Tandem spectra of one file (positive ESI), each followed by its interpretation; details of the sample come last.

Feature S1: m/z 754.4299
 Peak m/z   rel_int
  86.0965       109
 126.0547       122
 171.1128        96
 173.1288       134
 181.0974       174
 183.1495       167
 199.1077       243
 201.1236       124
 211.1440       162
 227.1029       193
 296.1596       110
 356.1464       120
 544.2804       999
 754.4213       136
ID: Fragments with one fitting formula: 173.1288 C8H17N2O2+, 171.1128 C8H15N2O2+, 86.0965 C5H12N+. tR 2.5 min.

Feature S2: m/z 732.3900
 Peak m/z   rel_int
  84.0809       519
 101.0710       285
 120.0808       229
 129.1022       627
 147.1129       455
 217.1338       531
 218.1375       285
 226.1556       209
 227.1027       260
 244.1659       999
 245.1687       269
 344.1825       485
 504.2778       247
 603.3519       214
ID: Fragments with one fitting formula: 147.1129 C6H15N2O2+, 129.1022 C6H13N2O+, 120.0808 C8H10N+, 101.0710 C4H9N2O+, 84.0809 C5H10N+. Possible markers: 120.0808 (phenylalanine immonium), 84.0809 (lysine or pipecolate immonium). tR 2.5 min.

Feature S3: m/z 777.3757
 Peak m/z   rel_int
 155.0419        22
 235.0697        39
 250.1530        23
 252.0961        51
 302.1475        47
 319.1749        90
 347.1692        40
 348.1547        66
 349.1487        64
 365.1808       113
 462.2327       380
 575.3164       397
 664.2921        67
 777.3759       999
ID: C33H54N8NaO12+; most likely C33H54N8O12 as [M+Na]+. No structure assigned. tR 2.5 min.
Fragment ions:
250.1530 C11H21N3NaO2+
302.1475 C14H21N3NaO3+
777.3759 precursor

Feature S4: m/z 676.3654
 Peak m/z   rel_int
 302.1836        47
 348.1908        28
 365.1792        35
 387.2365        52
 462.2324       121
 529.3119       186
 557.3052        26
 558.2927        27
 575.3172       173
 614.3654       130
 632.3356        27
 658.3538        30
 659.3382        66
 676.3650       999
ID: Tentatively CCC(C)C(NC(=O)C(N)CC(N)=O)C(=O)N1CCCC1C(=O)N1CCCC1C(=O)NC(CC(C)C)C(=O)NC(C(=O)O)C(C)O or a related isomer (C30H51N7O9, [M+Na]+). Class: Polypeptides. tR 2.3 min.
Fragment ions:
557.3052 C26H42N6NaO6+
614.3654 C29H49N7NaO6+ loss of CH2O3
658.3538 C30H49N7NaO8+ loss of H2O
659.3382 C30H48N6NaO9+ loss of NH3
676.3650 precursor
Possible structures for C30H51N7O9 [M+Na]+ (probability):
CCC(C)C(NC(=O)C(N)CC(N)=O)C(=O)N1CCCC1C(=O)N1CCCC1C(=O)NC(CC(C)C)C(=O)NC(C(=O)O)C(C)O 0.53
CC(C)CC(NC(=O)C1CCCN1C(=O)C1CCCN1C(=O)C(CC(C)C)NC(=O)C(N)CC(N)=O)C(=O)NC(C(=O)O)C(C)O 0.07
something else 0.40

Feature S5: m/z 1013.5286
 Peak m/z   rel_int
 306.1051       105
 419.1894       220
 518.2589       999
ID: Best ion formula, uncertain: C46H74N10NaO14+. tR 2.4 min.

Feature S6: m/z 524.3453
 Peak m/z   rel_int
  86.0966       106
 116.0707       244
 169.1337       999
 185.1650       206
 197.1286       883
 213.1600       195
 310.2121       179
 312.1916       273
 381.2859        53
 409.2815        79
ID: Tentatively CC(C)CC(NC(=O)C(N)C(C)C)C(=O)N1CCCC1C(=O)NC(C(=O)N1CCCC1C(=O)O)C(C)C or a related isomer (C26H45N5O6, [M+H]+). tR 2.5 min.
Fragment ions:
86.0966 C5H12N+
116.0707 C5H10NO2+
169.1337 C9H17N2O+
185.1650 C10H21N2O+
197.1286 C10H17N2O2+
213.1600 C11H21N2O2+
310.2121 C16H28N3O3+
312.1916 C15H26N3O4+
381.2859 C20H37N4O3+
409.2815 C21H37N4O4+
Possible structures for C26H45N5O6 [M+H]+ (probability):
CC(C)CC(NC(=O)C(N)C(C)C)C(=O)N1CCCC1C(=O)NC(C(=O)N1CCCC1C(=O)O)C(C)C 0.59
CCC(C)C(NC(=O)C(N)C(C)C)C(=O)N1CCCC1C(=O)NC(C(=O)N1CCCC1C(=O)O)C(C)C (in silico) 0.03
something else 0.38

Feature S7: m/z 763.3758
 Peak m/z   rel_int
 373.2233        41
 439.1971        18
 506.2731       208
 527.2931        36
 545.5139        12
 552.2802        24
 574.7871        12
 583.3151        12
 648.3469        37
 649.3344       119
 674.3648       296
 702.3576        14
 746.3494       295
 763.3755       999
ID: C36H52N8NaO9+; most likely C36H52N8O9 as [M+Na]+. No structure assigned. tR 2.5 min.
Fragment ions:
648.3469 C32H47N7NaO6+
702.3576 C35H49N7NaO7+ loss of CH3NO2
746.3494 C36H49N7NaO9+ loss of NH3
763.3755 precursor
Possible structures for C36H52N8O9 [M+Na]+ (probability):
CCC(C)C(NC(=O)C1CCCN1C(=O)CNC(=O)C1CCCN1C(=O)C(N)Cc1ccccc1)C(=O)N1CCCC1C(=O)NC(CC(N)=O)C(=O)O 0.30
something else 0.70

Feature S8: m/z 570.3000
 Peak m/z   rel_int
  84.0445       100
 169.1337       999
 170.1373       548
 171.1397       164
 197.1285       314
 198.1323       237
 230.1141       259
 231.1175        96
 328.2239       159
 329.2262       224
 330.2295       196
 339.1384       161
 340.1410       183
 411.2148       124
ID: Fragments with one fitting formula: 169.1337 C9H17N2O+, 84.0445 C4H6NO+. tR 2.5 min.

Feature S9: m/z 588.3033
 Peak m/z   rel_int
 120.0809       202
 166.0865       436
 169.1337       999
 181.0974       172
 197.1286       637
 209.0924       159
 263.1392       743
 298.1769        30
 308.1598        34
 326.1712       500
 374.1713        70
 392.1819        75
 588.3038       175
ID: [M+H]+ of C29H41N5O8; probably CC(C)C(NC(=O)C1CCCN1)C(=O)NC(CCC(=O)O)C(=O)N1CCCC1C(=O)NC(Cc1ccccc1)C(=O)O or a near isomer. Class: Polypeptides. tR 2.5 min.
Fragment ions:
120.0809 C8H10N+
166.0865 C9H12NO2+
169.1337 C9H17N2O+
181.0974 C9H13N2O2+
197.1286 C10H17N2O2+
209.0924 C10H13N2O3+
263.1392 C14H19N2O3+
326.1712 C15H24N3O5+
374.1713 C19H24N3O5+
392.1819 C19H26N3O6+
588.3038 precursor
Possible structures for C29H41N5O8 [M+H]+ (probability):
CC(C)C(NC(=O)C1CCCN1)C(=O)NC(CCC(=O)O)C(=O)N1CCCC1C(=O)NC(Cc1ccccc1)C(=O)O 0.80
something else 0.20

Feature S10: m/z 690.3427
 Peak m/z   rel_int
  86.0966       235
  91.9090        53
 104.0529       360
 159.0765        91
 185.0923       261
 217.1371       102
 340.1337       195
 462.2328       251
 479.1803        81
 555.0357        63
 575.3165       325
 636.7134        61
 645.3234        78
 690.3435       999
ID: C30H49N7NaO10+; most likely C30H49N7O10 as [M+Na]+. No structure assigned. A better scan would help confirm this. tR 2.5 min.
Fragment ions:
86.0966 C5H12N+
159.0765 C6H11N2O3+
185.0923 C8H13N2O3+
479.1803 C23H29NO10+•
575.3165 C26H44N6NaO7+
645.3234 C29H46N6NaO9+ loss of CH3NO
690.3435 precursor

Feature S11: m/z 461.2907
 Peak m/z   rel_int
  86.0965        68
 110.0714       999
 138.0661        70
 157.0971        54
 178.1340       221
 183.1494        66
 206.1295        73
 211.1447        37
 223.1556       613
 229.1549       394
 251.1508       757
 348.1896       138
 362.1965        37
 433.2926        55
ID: Fragments with one fitting formula: 157.0971 C7H13N2O2+, 138.0661 C6H8N3O+, 110.0714 C5H8N3+, 86.0965 C5H12N+. Possible markers: 110.0714 (histidine immonium). tR 2.4 min.

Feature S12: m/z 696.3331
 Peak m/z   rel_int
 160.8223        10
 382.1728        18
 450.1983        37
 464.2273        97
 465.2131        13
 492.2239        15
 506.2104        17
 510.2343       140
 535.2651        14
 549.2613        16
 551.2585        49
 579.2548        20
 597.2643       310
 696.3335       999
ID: Tentatively CC(C)C(NC(=O)C(CO)NC(=O)C(CCC(N)=O)NC(=O)C1CCCN1C(=O)C1CCCN1C(=O)C(N)Cc1ccccc1)C(=O)O or a related isomer (C32H47N7O9, [M+Na]+). tR 2.5 min.
Fragment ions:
506.2104 C22H33N3NaO9+
551.2585 C26H36N6NaO6+
597.2643 C27H38N6NaO8+ loss of C5H9NO
696.3335 precursor
Possible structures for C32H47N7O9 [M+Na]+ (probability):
CC(C)C(NC(=O)C(CO)NC(=O)C(CCC(N)=O)NC(=O)C1CCCN1C(=O)C1CCCN1C(=O)C(N)Cc1ccccc1)C(=O)O 0.64
something else 0.36

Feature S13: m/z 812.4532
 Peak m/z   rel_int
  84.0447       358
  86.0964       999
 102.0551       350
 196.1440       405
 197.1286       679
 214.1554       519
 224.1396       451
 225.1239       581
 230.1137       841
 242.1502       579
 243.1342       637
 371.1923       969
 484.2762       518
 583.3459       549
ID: C36H62N9O12+; most likely C36H61N9O12 as [M+H]+. No structure assigned. tR 2.4 min.
Fragment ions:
84.0447 C4H6NO+
86.0964 C5H12N+
102.0551 C4H8NO2+
196.1440 C10H18N3O+
197.1286 C10H17N2O2+
214.1554 C10H20N3O2+
224.1396 C11H18N3O2+
225.1239 C11H17N2O3+
230.1137 C9H16N3O4+
242.1502 C11H20N3O3+
243.1342 C11H19N2O4+

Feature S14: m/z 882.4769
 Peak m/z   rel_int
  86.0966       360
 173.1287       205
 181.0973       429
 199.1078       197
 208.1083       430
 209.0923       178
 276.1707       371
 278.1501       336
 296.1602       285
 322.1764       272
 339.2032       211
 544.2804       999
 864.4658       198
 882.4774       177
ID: Precursor loses H2O to 864.4658. Fragments with one fitting formula: 173.1287 C8H17N2O2+, 86.0966 C5H12N+. Possible markers: 86.0966 (leucine or isoleucine immonium). tR 2.5 min.

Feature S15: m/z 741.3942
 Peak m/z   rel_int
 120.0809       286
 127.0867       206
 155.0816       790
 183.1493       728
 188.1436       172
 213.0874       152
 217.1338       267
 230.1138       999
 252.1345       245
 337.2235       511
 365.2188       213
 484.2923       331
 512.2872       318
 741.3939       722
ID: C36H53N8O9+; most likely C36H52N8O9 as [M+H]+. No structure assigned. tR 2.4 min.
Fragment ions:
120.0809 C8H10N+
127.0867 C6H11N2O+
155.0816 C7H11N2O2+
183.1493 C10H19N2O+
188.1436 C13H18N+
213.0874 C9H13N2O4+
217.1338 C13H17N2O+
230.1138 C9H16N3O4+
252.1345 C12H18N3O3+
741.3939 precursor
Possible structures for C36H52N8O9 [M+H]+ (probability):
CCC(C)C(NC(=O)C1CCCN1C(=O)CNC(=O)C1CCCN1C(=O)C(N)Cc1ccccc1)C(=O)N1CCCC1C(=O)NC(CC(N)=O)C(=O)O 0.47
something else 0.53

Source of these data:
Organisms in the study include: Pseudomonas, Bacillus
Acquired on: Q Exactive
This injection: medium: LB agar; time: 48 h
Data set: Pseud Bac timecourse 2
